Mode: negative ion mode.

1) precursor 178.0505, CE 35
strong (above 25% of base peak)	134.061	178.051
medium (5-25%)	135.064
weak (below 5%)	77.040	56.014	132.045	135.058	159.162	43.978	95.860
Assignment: [M-H]- of C9H9NO3; best candidate, uncertain: Hippuric acid, O=C(O)CNC(=O)c1ccccc1. Confidence 0.69. Eluted at 8.3 min.
Peaks: 77.040 C6H5-; 134.061 C8H8NO- (CO2 lost); 178.051 precursor
Possible structures for C9H9NO3 [M-H]- (probability): Hippuric acid, O=C(O)CNC(=O)c1ccccc1 69%; not listed 31%

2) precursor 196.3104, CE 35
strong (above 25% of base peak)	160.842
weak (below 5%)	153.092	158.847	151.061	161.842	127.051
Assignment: Reads as inorganic or metal-containing ion. A better scan would help confirm this. Confidence 0.78. Eluted at 8.3 min.

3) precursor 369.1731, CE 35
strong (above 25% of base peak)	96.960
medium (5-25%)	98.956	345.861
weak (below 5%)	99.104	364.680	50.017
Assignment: [M-H]- of C19H30O5S; best candidate, uncertain: epiandrosterone sulfate, CC12CCC3C(CCC4CC(OS(=O)(=O)O)CCC43C)C1CCC2=O. Confidence 0.53. Eluted at 8.3 min.
Peaks: 96.960 HO4S-
Possible structures for C19H30O5S [M-H]- (probability): epiandrosterone sulfate, CC12CCC3C(CCC4CC(OS(=O)(=O)O)CCC43C)C1CCC2=O 53%; not listed 47%

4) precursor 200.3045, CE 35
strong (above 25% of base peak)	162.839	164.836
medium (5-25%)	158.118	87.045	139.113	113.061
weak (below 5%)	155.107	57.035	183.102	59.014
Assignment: No annotation. Eluted at 8.3 min.

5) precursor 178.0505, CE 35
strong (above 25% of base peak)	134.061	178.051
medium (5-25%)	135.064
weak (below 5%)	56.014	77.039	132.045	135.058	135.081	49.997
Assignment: [M-H]- of C9H9NO3; best candidate, uncertain: Hippuric acid, O=C(O)CNC(=O)c1ccccc1. Confidence 0.69. Eluted at 8.3 min.
Peaks: 56.014 C2H2NO-; 77.039 C6H5-; 134.061 C8H8NO- (CO2 lost); 178.051 precursor
Possible structures for C9H9NO3 [M-H]- (probability): Hippuric acid, O=C(O)CNC(=O)c1ccccc1 69%; not listed 31%

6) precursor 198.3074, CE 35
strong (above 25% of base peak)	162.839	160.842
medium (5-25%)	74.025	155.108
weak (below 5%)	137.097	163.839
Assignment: Not annotated. Eluted at 8.3 min.

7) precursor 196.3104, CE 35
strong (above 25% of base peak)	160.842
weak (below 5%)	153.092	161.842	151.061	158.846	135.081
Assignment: Reads as inorganic or metal-containing ion. A better scan would help confirm this. Confidence 0.78. Eluted at 8.3 min.

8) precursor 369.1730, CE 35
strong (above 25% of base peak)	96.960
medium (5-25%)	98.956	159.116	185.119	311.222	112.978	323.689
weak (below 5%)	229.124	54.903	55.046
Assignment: [M-H]- of C19H30O5S; a weak lead is epiandrosterone sulfate, CC12CCC3C(CCC4CC(OS(=O)(=O)O)CCC43C)C1CCC2=O or something close to it. A better scan would help confirm this. Confidence 0.61. Eluted at 8.3 min.
Peaks: 96.960 HO4S-; 185.119 C10H17O3-
Possible structures for C19H30O5S [M-H]- (probability): epiandrosterone sulfate, CC12CCC3C(CCC4CC(OS(=O)(=O)O)CCC43C)C1CCC2=O 45%; 4-androsten-3beta,17beta-diol 17-sulfate, CC12CCC(O)C=C1CCC1C2CCC2(C)C(OS(=O)(=O)O)CCC12 13%; CC12CCC3C(CCC4=CCCCC43C)C1C(O)(OS(=O)(=O)O)CC2 6%; not listed 36%

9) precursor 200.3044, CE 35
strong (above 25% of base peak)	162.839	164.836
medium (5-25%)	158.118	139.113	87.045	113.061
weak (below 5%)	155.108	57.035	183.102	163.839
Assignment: Not annotated. Eluted at 8.4 min.

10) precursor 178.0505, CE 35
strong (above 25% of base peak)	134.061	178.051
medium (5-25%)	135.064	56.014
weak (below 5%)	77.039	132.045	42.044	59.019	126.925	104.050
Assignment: [M-H]- of C9H9NO3; best candidate, uncertain: Hippuric acid, O=C(O)CNC(=O)c1ccccc1. Confidence 0.69. Eluted at 8.4 min.
Peaks: 56.014 C2H2NO-; 77.039 C6H5-; 134.061 C8H8NO- (CO2 lost); 178.051 precursor
Possible structures for C9H9NO3 [M-H]- (probability): Hippuric acid, O=C(O)CNC(=O)c1ccccc1 69%; not listed 31%

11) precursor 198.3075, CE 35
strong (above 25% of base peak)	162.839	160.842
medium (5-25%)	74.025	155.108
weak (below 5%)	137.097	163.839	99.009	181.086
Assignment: Unassigned. Eluted at 8.4 min.

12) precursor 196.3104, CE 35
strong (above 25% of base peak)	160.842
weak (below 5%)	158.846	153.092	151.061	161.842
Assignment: Reads as inorganic or metal-containing ion. Confidence 0.80. Eluted at 8.4 min.

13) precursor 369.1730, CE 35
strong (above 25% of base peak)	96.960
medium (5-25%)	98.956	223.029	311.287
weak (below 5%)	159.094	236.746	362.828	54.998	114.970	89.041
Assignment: [M-H]- of C19H30O5S; a weak lead is epiandrosterone sulfate, CC12CCC3C(CCC4CC(OS(=O)(=O)O)CCC43C)C1CCC2=O or something close to it. A better scan would help confirm this. Confidence 0.61. Eluted at 8.4 min.
Peaks: 96.960 HO4S-
Possible structures for C19H30O5S [M-H]- (probability): epiandrosterone sulfate, CC12CCC3C(CCC4CC(OS(=O)(=O)O)CCC43C)C1CCC2=O 45%; 4-androsten-3beta,17beta-diol 17-sulfate, CC12CCC(O)C=C1CCC1C2CCC2(C)C(OS(=O)(=O)O)CCC12 13%; CC12CCC3C(CCC4=CCCCC43C)C1C(O)(OS(=O)(=O)O)CC2 6%; not listed 36%

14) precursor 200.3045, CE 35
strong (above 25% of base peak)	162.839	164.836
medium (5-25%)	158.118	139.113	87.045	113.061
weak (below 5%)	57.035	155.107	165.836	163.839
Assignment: Unassigned. Eluted at 8.4 min.

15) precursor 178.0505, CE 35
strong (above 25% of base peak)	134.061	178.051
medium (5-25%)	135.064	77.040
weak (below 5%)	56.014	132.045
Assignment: [M-H]- of C9H9NO3; best candidate, uncertain: Hippuric acid, O=C(O)CNC(=O)c1ccccc1. Confidence 0.69. Eluted at 8.4 min.
Peaks: 77.040 C6H5-; 134.061 C8H8NO- (CO2 lost); 178.051 precursor
Possible structures for C9H9NO3 [M-H]- (probability): Hippuric acid, O=C(O)CNC(=O)c1ccccc1 69%; not listed 31%

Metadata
Acquired on: Thermo Orbitrap Exploris 480
Preparation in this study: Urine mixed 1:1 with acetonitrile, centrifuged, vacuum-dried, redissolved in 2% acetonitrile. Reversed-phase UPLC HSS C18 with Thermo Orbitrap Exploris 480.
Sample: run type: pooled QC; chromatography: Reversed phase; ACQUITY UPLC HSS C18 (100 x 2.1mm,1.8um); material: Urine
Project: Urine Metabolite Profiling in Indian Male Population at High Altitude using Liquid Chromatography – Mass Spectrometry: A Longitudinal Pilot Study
